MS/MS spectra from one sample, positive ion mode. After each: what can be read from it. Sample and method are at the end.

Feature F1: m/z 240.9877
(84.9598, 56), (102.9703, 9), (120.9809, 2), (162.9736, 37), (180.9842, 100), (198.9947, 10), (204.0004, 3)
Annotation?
Reads as inorganic or metal-containing ion. A better scan would help confirm this. Observed at 0.3 min.

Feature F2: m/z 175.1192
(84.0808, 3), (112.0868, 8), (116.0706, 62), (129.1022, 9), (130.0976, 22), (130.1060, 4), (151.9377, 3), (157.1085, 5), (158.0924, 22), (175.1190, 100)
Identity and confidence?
Tentatively Arginine, NC(N)=NCCCC(N)C(=O)O (C6H14N4O2, [M+H]+). Observed at 0.4 min.
Possible structures for C6H14N4O2 [M+H]+ (probability): Arginine, NC(N)=NCCCC(N)C(=O)O 0.56; 2-amino-4-[carbamimidoyl(methyl)amino]butanoic acid, CN(CCC(N)C(=O)O)C(=N)N 0.04; not listed 0.40
Assigned peaks: m/z 84.0808 C5H10N+ (loss of CH5N3O2); m/z 112.0868 C5H10N3+ (loss of CH5NO2); m/z 116.0706 C5H10NO2+ (loss of CH5N3); m/z 130.0976 C5H12N3O+ (loss of CH3NO); m/z 157.1085 C6H13N4O+ (loss of H2O); m/z 158.0924 C6H12N3O2+ (loss of NH3); m/z 175.1190 C6H15N4O2+ (precursor)

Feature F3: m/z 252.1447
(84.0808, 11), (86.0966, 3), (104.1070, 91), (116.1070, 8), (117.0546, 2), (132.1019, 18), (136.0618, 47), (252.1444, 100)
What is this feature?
C10H22NO6+; most likely C10H22NO6 as [M]+. No structure assigned. Observed at 0.4 min.
Possible structures for C10H22NO6 [M]+ (probability): C[N+](C)(C)CCOC(=O)C(O)C(O)C(O)CO (in silico) 0.20; not listed 0.80
Assigned peaks: m/z 84.0808 C5H10N+; m/z 104.1070 C5H14NO+; m/z 116.1070 C6H14NO+; m/z 132.1019 C6H14NO2+; m/z 252.1444 C10H22NO6+ (precursor)

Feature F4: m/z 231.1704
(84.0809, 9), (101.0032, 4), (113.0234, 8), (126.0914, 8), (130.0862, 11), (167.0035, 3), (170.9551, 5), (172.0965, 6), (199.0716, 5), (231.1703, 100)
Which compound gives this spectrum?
C11H23N2O3+; most likely C11H22N2O3 as [M+H]+. No structure assigned. Observed at 0.4 min.
Assigned peaks: m/z 84.0809 C5H10N+; m/z 113.0234 C5H5O3+; m/z 126.0914 C7H12NO+; m/z 130.0862 C6H12NO2+; m/z 172.0965 C8H14NO3+ (loss of C3H9N); m/z 231.1703 C11H23N2O3+ (precursor)

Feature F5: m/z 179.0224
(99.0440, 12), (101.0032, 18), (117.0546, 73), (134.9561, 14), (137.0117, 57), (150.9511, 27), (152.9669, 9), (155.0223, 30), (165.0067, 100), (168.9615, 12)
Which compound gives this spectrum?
Losses from the precursor: C2H2O to 137.0117. Fragments with one fitting formula: 99.0440 C5H7O2+. Observed at 0.4 min.

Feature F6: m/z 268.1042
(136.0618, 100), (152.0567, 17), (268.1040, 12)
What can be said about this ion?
Tentatively Adenosine, Nc1ncnc2c1ncn2C1OC(CO)C(O)C1O (C10H13N5O4, [M+H]+). Observed at 0.4 min.
Possible structures for C10H13N5O4 [M+H]+ (probability): Adenosine, Nc1ncnc2c1ncn2C1OC(CO)C(O)C1O 0.65; not listed 0.35
Assigned peaks: m/z 136.0618 C5H6N5+; m/z 152.0567 C5H6N5O+; m/z 268.1040 C10H14N5O4+ (precursor)

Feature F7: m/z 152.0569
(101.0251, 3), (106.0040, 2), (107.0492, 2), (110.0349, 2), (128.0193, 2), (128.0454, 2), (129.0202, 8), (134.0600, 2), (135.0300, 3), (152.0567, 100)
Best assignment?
The ion is C5H6N5O+. Observed at 0.4 min.

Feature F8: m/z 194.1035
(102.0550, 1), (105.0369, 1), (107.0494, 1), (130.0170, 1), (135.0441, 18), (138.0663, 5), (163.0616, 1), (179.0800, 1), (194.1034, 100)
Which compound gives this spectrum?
Ion formula probably C8H12N5O+. Observed at 0.4 min.

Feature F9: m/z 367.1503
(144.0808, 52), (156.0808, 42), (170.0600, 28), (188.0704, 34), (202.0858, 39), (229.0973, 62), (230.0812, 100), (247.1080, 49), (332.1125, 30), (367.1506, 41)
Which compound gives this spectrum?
Likely 1-beta-D-Glucopyranosyl-L-tryptophan, NC(Cc1cn(C2OC(CO)C(O)C(O)C2O)c2ccccc12)C(=O)O or a close isomer (C17H22N2O7, [M+H]+). Observed at 0.4 min.
Possible structures for C17H22N2O7 [M+H]+ (probability): Tryptophan 2-C-mannoside, NC(Cc1c(C2OC(CO)C(O)C(O)C2O)[nH]c2ccccc12)C(=O)O 0.30; O=C(O)C1Cc2c([nH]c3ccccc23)C(C(O)C(O)C(O)C(O)CO)N1 0.12; 1-beta-D-Glucopyranosyl-L-tryptophan, NC(Cc1cn(C2OC(CO)C(O)C(O)C2O)c2ccccc12)C(=O)O 0.10; not listed 0.48
Assigned peaks: m/z 144.0808 C10H10N+; m/z 156.0808 C11H10N+; m/z 170.0600 C11H8NO+; m/z 188.0704 C11H10NO2+; m/z 202.0858 C12H12NO2+; m/z 229.0973 C13H13N2O2+; m/z 230.0812 C13H12NO3+; m/z 247.1080 C13H15N2O3+; m/z 332.1125 C17H18NO6+ (loss of H2O + NH3); m/z 367.1506 C17H23N2O7+ (precursor)

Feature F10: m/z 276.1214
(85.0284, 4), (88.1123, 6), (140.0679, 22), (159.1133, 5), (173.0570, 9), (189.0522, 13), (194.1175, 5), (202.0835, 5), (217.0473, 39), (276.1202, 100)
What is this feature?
Ion formula probably C13H19NNaO4+. Observed at 0.5 min.
Assigned peaks: m/z 85.0284 C4H5O2+; m/z 88.1123 C5H14N+; m/z 140.0679 C5H11NNaO2+; m/z 173.0570 C9H10NaO2+; m/z 189.0522 C9H10NaO3+ (loss of C4H9NO); m/z 194.1175 C11H16NO2+ (loss of C2H3NaO2); m/z 202.0835 C10H13NNaO2+ (loss of C3H6O2); m/z 217.0473 C10H10NaO4+ (loss of C3H9N); m/z 276.1202 C13H19NNaO4+ (precursor)

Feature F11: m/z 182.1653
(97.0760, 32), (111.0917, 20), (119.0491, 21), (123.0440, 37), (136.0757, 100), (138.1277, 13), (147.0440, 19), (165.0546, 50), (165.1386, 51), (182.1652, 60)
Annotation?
The ion is C10H20N3+. A better scan would help confirm this. Some main peaks are unassigned, so the spectrum may be mixed. Observed at 0.5 min.

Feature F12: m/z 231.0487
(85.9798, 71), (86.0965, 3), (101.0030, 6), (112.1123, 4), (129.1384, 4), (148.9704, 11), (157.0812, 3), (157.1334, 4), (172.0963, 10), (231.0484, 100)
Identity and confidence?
Reads as inorganic or metal-containing ion. Observed at 0.5 min.

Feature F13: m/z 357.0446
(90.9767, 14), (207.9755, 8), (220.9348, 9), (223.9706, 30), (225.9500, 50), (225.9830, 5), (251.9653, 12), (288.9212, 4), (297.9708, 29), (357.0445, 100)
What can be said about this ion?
Ion formula probably C14H18BrN2O4+. Observed at 0.6 min.
Assigned peaks: m/z 207.9755 C9H7BrN+; m/z 223.9706 C9H7BrNO+; m/z 225.9500 C8H5BrNO2+; m/z 251.9653 C10H7BrNO2+; m/z 297.9708 C11H9BrNO4+ (loss of C3H9N); m/z 357.0445 C14H18BrN2O4+ (precursor)

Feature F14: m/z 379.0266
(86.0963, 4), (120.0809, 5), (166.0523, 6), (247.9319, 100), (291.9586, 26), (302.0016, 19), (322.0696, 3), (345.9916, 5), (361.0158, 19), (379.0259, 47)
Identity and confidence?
Ion formula probably C14H17BrN2NaO4+. Another ion of the same compound would help confirm this. Observed at 0.6 min.
Assigned peaks: m/z 120.0809 C8H10N+; m/z 247.9319 C8H4BrNNaO2+; m/z 291.9586 C10H8BrNNaO3+ (loss of C4H9NO); m/z 302.0016 C11H13BrNO4+ (loss of C3H4NNa); m/z 361.0158 C14H15BrN2NaO3+ (loss of H2O); m/z 379.0259 C14H17BrN2NaO4+ (precursor)

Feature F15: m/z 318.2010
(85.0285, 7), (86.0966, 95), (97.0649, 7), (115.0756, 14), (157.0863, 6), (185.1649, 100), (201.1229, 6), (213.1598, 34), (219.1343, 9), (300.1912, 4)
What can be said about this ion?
[M+H]+ of C14H27N3O5; a weak lead is Ile-Ser-Val, CCC(C)C(N)C(=O)NC(CO)C(=O)NC(C(=O)O)C(C)C or something close to it. Observed at 0.6 min.
Assigned peaks: m/z 85.0285 C4H5O2+; m/z 86.0966 C5H12N+; m/z 97.0649 C6H9O+; m/z 115.0756 C6H11O2+; m/z 157.0863 C8H13O3+; m/z 185.1649 C10H21N2O+; m/z 201.1229 C9H17N2O3+; m/z 213.1598 C11H21N2O2+; m/z 219.1343 C9H19N2O4+ (loss of C5H9NO)

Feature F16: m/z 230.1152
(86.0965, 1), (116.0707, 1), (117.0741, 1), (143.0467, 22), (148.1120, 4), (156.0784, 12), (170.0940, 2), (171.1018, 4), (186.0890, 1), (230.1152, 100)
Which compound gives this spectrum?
C12H17NNaO2+; most likely C12H17NO2 as [M+Na]+. No structure assigned. Observed at 0.6 min.
Assigned peaks: m/z 86.0965 C5H12N+; m/z 116.0707 C5H10NO2+; m/z 143.0467 C8H8NaO+ (loss of C4H9NO); m/z 148.1120 C10H14N+ (loss of C2H3NaO2); m/z 156.0784 C9H11NNa+ (loss of C3H6O2); m/z 170.0940 C10H13NNa+ (loss of C2H4O2); m/z 171.1018 C10H14NNa+•; m/z 186.0890 C10H13NNaO+ (loss of C2H4O); m/z 230.1152 C12H17NNaO2+ (precursor)

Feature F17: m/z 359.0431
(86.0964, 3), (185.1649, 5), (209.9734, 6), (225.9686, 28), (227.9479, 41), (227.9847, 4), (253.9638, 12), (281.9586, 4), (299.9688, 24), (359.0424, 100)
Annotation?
Reads as inorganic or metal-containing ion. Observed at 0.7 min.

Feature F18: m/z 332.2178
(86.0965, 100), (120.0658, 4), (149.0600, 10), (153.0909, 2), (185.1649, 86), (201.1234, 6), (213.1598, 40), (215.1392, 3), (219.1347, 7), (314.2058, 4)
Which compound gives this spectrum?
[M+H]+ of C15H29N3O5; a weak lead is Leu-Val-Thr, CC(C)CC(N)C(=O)NC(C(=O)NC(C(=O)O)C(C)O)C(C)C or something close to it. Observed at 0.8 min.
Possible structures for C15H29N3O5 [M+H]+ (probability): Leu-Val-Thr, CC(C)CC(N)C(=O)NC(C(=O)NC(C(=O)O)C(C)O)C(C)C 0.09; Val-Leu-Thr, CC(C)CC(NC(=O)C(N)C(C)C)C(=O)NC(C(=O)O)C(C)O 0.05; Ile-Val-Thr, CCC(C)C(N)C(=O)NC(C(=O)NC(C(=O)O)C(C)O)C(C)C 0.04; not listed 0.82
Assigned peaks: m/z 86.0965 C5H12N+; m/z 149.0600 C9H9O2+; m/z 185.1649 C10H21N2O+; m/z 201.1234 C9H17N2O3+; m/z 213.1598 C11H21N2O2+; m/z 219.1347 C9H19N2O4+

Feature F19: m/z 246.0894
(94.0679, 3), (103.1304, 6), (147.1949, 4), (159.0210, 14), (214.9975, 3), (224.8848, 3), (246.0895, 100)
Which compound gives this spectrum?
The ion is C12H17KNO2+. Another ion of the same compound would help confirm this. Observed at 0.8 min.

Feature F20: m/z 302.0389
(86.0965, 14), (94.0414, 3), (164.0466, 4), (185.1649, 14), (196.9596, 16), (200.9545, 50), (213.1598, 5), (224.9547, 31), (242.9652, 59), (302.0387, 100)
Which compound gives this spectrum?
Ion formula probably C12H17BrNO3+. Observed at 0.9 min.
Assigned peaks: m/z 86.0965 C5H12N+; m/z 196.9596 C8H6BrO+; m/z 200.9545 C7H6BrO2+; m/z 224.9547 C9H6BrO2+ (loss of C3H11NO); m/z 242.9652 C9H8BrO3+ (loss of C3H9N); m/z 302.0387 C12H17BrNO3+ (precursor)

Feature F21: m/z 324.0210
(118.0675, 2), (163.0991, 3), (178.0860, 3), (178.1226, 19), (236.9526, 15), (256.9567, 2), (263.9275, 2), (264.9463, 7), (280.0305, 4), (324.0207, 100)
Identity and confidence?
C12H16BrNNaO3+; most likely C12H16BrNO3 as [M+Na]+. No structure assigned. Observed at 1.0 min.
Assigned peaks: m/z 163.0991 C10H13NO+•; m/z 178.0860 C10H12NO2+; m/z 178.1226 C11H16NO+; m/z 236.9526 C8H7BrNaO2+ (loss of C4H9NO); m/z 264.9463 C9H7BrNaO3+ (loss of C3H9N); m/z 280.0305 C11H16BrNNaO+ (loss of CO2); m/z 324.0207 C12H16BrNNaO3+ (precursor)

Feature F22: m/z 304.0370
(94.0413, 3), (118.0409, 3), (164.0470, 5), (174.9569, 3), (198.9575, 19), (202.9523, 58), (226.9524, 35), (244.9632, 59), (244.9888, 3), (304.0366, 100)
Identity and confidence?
Reads as inorganic or metal-containing ion. Observed at 1.1 min.

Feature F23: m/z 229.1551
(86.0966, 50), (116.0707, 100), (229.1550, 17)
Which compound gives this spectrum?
C11H21N2O3+; most likely C11H20N2O3 as [M+H]+. No structure assigned. Observed at 1.2 min.
Possible structures for C11H20N2O3 [M+H]+ (probability): H-Ile-Pro-OH, CCC(C)C(N)C(=O)N1CCCC1C(=O)O 0.29; Leucylproline, CC(C)CC(N)C(=O)N1CCCC1C(=O)O 0.17; not listed 0.54
Assigned peaks: m/z 86.0966 C5H12N+; m/z 116.0707 C5H10NO2+; m/z 229.1550 C11H21N2O3+ (precursor)

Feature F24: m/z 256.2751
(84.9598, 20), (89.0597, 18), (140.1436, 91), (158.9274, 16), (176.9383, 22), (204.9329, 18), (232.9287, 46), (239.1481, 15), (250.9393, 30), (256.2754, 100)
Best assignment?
Fragments with one fitting formula: 140.1436 C9H18N+. Observed at 1.2 min.

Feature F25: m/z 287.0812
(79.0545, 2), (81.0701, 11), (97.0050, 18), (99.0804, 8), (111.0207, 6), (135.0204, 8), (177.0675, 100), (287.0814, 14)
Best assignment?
[M+H]+ of C9H20O6P2, probably CCC1(COP(C)(=O)OC)COP(C)(=O)OC1. Observed at 2.1 min.
Possible structures for C9H20O6P2 [M+H]+ (probability): CCC1(COP(C)(=O)OC)COP(C)(=O)OC1 0.78; not listed 0.22
Assigned peaks: m/z 81.0701 C6H9+; m/z 97.0050 CH6O3P+; m/z 99.0804 C6H11O+; m/z 111.0207 C2H8O3P+; m/z 135.0204 C4H8O3P+; m/z 177.0675 C7H14O3P+ (*CC1(CC)COP(C)(=O)OC1); m/z 287.0814 C9H21O6P2+ (precursor)

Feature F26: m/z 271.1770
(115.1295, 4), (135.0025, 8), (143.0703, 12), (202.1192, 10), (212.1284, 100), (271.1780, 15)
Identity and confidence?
Formula candidates: C12H23N4O3+ (77% of fragment height). Observed at 2.1 min.

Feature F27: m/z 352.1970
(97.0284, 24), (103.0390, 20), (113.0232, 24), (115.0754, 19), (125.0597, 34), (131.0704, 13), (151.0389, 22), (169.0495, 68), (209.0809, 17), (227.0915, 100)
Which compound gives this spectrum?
C15H30NO8+; most likely C15H26O8 as [M+NH4]+. No structure assigned. Observed at 2.6 min.
Assigned peaks: m/z 97.0284 C5H5O2+; m/z 103.0390 C4H7O3+; m/z 113.0232 C5H5O3+; m/z 115.0754 C6H11O2+; m/z 125.0597 C7H9O2+; m/z 131.0704 C6H11O3+; m/z 151.0389 C8H7O3+; m/z 169.0495 C8H9O4+

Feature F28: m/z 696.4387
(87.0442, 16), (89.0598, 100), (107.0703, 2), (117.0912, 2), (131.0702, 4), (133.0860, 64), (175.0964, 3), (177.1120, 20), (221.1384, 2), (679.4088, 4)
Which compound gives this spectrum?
[M+NH4]+ of C30H62O16, probably HO-PEG15-OH, OCCOCCOCCOCCOCCOCCOCCOCCOCCOCCOCCOCCOCCOCCOCCO. Observed at 2.8 min.
Possible structures for C30H62O16 [M+NH4]+ (probability): HO-PEG15-OH, OCCOCCOCCOCCOCCOCCOCCOCCOCCOCCOCCOCCOCCOCCOCCO 0.89; not listed 0.11
Assigned peaks: m/z 87.0442 C4H7O2+; m/z 89.0598 C4H9O2+ (*CCOCCO); m/z 131.0702 C6H11O3+; m/z 133.0860 C6H13O3+ (*CCOCCOCCO); m/z 177.1120 C8H17O4+ (*CCOCCOCCOCCO); m/z 679.4088 C30H63O16+ (loss of NH3)

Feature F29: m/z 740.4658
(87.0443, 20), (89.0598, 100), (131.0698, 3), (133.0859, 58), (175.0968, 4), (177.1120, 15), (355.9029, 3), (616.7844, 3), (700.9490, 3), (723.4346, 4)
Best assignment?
[M+NH4]+ of C32H66O17, probably HO-PEG16-OH, OCCOCCOCCOCCOCCOCCOCCOCCOCCOCCOCCOCCOCCOCCOCCOCCO. Class: Organooxygen compounds. Observed at 2.8 min.
Possible structures for C32H66O17 [M+NH4]+ (probability): HO-PEG16-OH, OCCOCCOCCOCCOCCOCCOCCOCCOCCOCCOCCOCCOCCOCCOCCOCCO 0.83; not listed 0.17
Assigned peaks: m/z 87.0443 C4H7O2+; m/z 89.0598 C4H9O2+ (*CCOCCO); m/z 133.0859 C6H13O3+ (*CCOCCOCCO); m/z 175.0968 C8H15O4+; m/z 177.1120 C8H17O4+ (*CCOCCOCCOCCO)

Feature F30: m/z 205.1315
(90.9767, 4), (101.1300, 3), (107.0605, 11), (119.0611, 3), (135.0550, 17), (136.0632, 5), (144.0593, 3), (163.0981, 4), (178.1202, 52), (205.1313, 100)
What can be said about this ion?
C10H18N2NaO+; most likely C10H18N2O as [M+Na]+. No structure assigned. Another ion of the same compound would help confirm this. Observed at 3.0 min.
Assigned peaks: m/z 107.0605 C6H7N2+ (loss of C4H11NaO); m/z 178.1202 C9H17NNaO+ (loss of HCN); m/z 205.1313 C10H18N2NaO+ (precursor)

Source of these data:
Source: Tunicata
Instrument: 6545 Q-TOF LC/MS
Preparation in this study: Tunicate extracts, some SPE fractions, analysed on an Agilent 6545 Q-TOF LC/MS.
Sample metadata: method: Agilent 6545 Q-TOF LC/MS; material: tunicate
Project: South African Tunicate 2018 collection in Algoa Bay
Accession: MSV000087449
